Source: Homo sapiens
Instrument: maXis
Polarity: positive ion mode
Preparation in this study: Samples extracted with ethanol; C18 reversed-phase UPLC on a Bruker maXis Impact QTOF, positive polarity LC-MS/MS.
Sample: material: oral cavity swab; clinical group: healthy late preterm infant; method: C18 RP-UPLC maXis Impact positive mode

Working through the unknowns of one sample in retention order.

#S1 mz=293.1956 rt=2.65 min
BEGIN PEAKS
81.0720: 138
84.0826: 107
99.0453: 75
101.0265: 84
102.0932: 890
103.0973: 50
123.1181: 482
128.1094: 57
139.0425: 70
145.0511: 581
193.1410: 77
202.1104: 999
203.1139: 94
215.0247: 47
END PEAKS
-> By mass alone: 123.1181 C9H15+, 102.0932 C5H12NO+, 84.0826 C5H10N+. No formula scored well. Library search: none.

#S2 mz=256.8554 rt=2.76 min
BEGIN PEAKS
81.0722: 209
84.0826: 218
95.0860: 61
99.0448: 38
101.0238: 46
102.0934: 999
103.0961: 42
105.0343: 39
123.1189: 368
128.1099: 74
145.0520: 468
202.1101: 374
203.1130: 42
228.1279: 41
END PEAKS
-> No formula scored well. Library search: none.

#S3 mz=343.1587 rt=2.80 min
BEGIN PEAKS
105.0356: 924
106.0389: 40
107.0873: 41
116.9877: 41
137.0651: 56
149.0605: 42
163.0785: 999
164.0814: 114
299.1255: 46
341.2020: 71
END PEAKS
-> Ion formula C20H23O5+; adduct and structure open. This scan alone may not settle the call. Some main peaks are unassigned, so the spectrum may be mixed.

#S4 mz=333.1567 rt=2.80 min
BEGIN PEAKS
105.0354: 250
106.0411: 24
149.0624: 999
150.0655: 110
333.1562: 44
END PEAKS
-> Ion formula probably C18H22NO5+. What was isolated is the M+1 isotope of that ion.

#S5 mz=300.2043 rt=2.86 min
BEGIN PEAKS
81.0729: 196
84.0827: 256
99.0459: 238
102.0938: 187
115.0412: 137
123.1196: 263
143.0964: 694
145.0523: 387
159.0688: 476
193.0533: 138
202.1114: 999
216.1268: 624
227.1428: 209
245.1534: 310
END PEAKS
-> By mass alone: 99.0459 C5H7O2+, 84.0827 C5H10N+. Possible markers: 84.0827 (lysine or pipecolate immonium). No formula scored well. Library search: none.

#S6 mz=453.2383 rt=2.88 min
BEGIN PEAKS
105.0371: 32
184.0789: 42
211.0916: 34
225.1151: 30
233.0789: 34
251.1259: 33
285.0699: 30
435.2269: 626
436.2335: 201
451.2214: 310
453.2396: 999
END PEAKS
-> Losses from the precursor: H2O to 435.2269. Formula candidates: C27H31F2N2O2+ (score 0.14, explains 100%). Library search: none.

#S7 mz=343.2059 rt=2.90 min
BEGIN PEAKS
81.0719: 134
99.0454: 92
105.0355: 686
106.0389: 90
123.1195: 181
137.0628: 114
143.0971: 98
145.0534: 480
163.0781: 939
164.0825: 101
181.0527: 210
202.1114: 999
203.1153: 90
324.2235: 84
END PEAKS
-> By mass alone: 81.0719 C6H9+. No formula scored well. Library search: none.

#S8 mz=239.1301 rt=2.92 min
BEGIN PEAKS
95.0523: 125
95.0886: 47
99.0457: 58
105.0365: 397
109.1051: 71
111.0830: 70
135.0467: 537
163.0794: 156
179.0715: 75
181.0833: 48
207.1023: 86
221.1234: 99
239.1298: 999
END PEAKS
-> Ion formula probably C13H19O4+. This scan alone may not settle the call. Some main peaks are unassigned, so the spectrum may be mixed.

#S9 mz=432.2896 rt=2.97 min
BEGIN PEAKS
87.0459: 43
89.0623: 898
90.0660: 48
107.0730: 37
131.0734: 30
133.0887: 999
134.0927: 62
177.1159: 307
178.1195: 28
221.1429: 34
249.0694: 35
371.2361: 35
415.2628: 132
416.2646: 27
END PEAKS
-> Ion formula probably C24H38N3O4+. This scan alone may not settle the call. Confidence 0.69.
Annotated peaks: 87.0459: C4H7O2+ | 415.2628: C24H35N2O4+ (loss of NH3)

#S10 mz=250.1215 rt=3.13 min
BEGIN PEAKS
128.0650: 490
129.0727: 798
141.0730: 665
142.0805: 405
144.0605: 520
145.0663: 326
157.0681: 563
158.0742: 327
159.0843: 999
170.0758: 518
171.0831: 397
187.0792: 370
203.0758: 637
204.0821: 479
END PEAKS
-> Formula candidates: C9H20N3O3S+ (score 0.12, explains 96%). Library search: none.

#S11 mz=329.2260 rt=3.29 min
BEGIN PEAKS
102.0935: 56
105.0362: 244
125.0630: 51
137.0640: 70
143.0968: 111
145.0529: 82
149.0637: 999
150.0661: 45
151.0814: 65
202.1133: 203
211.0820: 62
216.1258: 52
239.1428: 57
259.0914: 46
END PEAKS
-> Formula candidates: C17H33N2O2S+ (score 0.12, explains 60%). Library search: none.

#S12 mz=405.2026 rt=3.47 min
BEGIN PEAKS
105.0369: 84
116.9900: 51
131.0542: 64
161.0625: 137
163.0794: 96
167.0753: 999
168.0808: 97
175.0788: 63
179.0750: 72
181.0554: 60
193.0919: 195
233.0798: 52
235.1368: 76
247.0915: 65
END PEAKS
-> Ion formula probably C21H29N2O6+. Another ion of the same compound would help confirm this. Some main peaks are unassigned, so the spectrum may be mixed.

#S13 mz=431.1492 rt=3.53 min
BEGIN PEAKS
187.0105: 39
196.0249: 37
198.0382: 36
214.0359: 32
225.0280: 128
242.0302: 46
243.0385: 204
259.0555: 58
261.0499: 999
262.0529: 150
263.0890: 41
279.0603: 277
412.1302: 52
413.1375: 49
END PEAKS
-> Formula candidates: C18H27N2O8S+ (score 0.22, explains 97%). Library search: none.

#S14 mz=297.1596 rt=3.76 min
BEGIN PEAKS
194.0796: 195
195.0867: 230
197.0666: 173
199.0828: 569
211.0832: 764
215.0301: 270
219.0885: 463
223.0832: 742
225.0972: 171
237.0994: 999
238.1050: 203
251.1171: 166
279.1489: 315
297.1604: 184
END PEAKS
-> C18H21N2O2+; most likely C18H20N2O2 as [M+H]+. No structure assigned. Some main peaks are unassigned, so the spectrum may be mixed.

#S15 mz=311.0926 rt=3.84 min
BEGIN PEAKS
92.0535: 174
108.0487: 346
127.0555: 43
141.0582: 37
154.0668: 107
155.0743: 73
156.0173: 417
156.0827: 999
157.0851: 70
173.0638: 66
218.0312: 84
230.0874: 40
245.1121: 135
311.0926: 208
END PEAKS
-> No formula scored well. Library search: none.

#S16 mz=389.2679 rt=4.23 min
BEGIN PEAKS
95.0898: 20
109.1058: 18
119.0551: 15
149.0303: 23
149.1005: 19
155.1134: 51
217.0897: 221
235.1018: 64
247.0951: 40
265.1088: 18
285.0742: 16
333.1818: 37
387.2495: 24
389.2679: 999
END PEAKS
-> Ion formula C24H37O4+; adduct and structure open. This scan alone may not settle the call.

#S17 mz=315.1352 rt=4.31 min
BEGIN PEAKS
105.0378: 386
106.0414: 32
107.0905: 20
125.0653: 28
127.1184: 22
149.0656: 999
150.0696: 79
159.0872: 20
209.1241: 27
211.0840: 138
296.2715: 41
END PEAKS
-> Ion formula probably C17H19N2O4+. This scan alone may not settle the call. Some main peaks are unassigned, so the spectrum may be mixed.

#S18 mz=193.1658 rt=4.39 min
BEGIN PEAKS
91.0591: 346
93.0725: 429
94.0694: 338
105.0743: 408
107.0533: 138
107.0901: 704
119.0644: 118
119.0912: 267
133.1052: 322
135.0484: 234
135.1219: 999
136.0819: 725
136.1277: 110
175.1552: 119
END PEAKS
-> Losses from the precursor: H2O to 175.1552. No formula scored well. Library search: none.

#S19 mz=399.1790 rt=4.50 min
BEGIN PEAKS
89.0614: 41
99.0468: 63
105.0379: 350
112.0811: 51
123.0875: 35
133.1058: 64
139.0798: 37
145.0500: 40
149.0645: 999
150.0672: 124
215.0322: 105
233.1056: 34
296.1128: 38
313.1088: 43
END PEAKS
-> Ion formula probably C23H27O6+. This scan alone may not settle the call. Some main peaks are unassigned, so the spectrum may be mixed.

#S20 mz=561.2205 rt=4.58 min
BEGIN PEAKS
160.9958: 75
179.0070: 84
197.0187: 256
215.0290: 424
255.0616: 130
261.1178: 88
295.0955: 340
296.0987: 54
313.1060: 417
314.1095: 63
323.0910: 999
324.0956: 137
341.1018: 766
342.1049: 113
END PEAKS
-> Formula candidates: C31H33N2O8+ (score 0.09, explains 100%). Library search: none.

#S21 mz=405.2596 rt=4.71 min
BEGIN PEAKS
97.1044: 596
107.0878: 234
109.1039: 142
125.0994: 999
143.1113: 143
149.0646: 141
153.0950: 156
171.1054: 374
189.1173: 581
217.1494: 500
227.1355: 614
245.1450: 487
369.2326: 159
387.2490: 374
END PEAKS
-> Ion formula probably C24H37O5+. This scan alone may not settle the call. Some main peaks are unassigned, so the spectrum may be mixed.

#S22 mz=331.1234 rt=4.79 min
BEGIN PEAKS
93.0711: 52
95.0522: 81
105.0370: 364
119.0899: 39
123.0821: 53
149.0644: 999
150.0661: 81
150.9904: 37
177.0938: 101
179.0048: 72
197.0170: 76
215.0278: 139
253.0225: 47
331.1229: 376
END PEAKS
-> By mass alone: 93.0711 C7H9+. Formula candidates: C16H19N4O2S+ (score 0.30, explains 82%). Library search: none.

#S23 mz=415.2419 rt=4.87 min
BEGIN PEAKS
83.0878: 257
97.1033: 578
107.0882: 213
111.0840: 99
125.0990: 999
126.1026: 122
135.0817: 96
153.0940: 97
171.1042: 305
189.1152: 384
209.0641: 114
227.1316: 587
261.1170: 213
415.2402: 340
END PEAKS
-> No formula scored well. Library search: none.

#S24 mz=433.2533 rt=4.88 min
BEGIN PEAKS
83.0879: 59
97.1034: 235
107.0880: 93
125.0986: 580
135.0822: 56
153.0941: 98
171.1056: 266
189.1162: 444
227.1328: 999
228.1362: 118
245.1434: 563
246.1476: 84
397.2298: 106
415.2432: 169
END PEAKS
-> Losses from the precursor: H2O to 415.2432, 2 H2O to 397.2298. No formula scored well. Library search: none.

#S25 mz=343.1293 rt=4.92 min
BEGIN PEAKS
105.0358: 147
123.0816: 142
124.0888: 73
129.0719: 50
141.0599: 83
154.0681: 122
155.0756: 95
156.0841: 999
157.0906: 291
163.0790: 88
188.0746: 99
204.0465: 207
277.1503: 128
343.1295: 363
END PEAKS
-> Ion formula probably C13H24N2NaO5S+. The call may need more than this one scan. Confidence 0.53.
Annotated peaks: 105.0358: C4H9OS+ | 123.0816: C8H11O+ | 156.0841: C8H14NS+ | 163.0790: C7H15O2S+ | 188.0746: C8H14NO2S+ | 204.0465: C11H10NOS+ | 277.1503: C13H22N2NaO3+ (loss of H2O2S) | 343.1295: C13H24N2NaO5S+ precursor

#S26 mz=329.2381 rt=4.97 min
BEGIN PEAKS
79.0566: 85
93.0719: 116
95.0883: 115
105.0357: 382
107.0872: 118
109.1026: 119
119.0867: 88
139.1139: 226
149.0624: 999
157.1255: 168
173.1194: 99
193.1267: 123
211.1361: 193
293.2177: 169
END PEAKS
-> Losses from the precursor: 2 H2O to 293.2177. By mass alone: 139.1139 C9H15O+, 109.1026 C8H13+, 107.0872 C8H11+, 93.0719 C7H9+. No formula scored well. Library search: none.

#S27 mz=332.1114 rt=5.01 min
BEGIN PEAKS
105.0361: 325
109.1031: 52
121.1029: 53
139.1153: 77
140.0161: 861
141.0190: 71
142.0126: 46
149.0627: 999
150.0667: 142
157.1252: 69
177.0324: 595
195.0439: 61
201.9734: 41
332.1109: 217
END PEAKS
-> By mass alone: 121.1029 C9H13+, 109.1031 C8H13+. No formula scored well. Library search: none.

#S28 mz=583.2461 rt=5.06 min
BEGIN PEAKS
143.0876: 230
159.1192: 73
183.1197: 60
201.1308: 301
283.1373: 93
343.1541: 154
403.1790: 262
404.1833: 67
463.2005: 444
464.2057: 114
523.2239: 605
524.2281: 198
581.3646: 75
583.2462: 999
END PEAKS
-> Ion formula probably C28H39O13+. This scan alone may not settle the call. Confidence 0.55.
Annotated peaks: 143.0876: C11H11+ | 283.1373: C11H23O8+ | 343.1541: C20H23O5+ | 463.2005: C24H31O9+ | 523.2239: C26H35O11+ (loss of C2H4O2) | 583.2462: C28H39O13+ precursor

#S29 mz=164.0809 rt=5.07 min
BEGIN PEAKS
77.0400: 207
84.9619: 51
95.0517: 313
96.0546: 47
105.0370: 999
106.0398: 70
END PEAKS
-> Ion formula probably C10H11O2+. What was isolated is the M+1 isotope of that ion.
